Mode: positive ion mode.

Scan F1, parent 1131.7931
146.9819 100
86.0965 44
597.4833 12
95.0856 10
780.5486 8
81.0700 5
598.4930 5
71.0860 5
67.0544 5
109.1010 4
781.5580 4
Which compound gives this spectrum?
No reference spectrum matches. No confident formula. Low-mass fragments fit 95.0856 C7H11+, 86.0965 C5H12N+, 81.0700 C6H9+. Elutes at 508 s.

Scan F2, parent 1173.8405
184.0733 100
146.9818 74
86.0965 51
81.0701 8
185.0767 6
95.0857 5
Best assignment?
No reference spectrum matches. No confident formula. Low-mass fragments fit 95.0857 C7H11+, 86.0965 C5H12N+, 81.0701 C6H9+. Elutes at 517 s.

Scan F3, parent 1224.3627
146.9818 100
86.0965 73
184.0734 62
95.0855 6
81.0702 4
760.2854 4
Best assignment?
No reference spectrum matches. No confident formula. Low-mass fragments fit 95.0855 C7H11+, 86.0965 C5H12N+. Elutes at 541 s.

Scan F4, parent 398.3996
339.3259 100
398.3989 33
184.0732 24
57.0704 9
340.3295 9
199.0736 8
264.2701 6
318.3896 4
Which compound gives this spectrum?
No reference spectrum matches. Candidate ion formulas, none certain: C25H52NO2+ (score 0.63, explains 43%). If right, neutral C25H51NO2, [M+H]+. If C25H52NO2+: peaks explained: 339.3259 C22H43O2+, 57.0704 C4H9+. Precursor loses C3H9N to 339.3259. Elutes at 552 s.
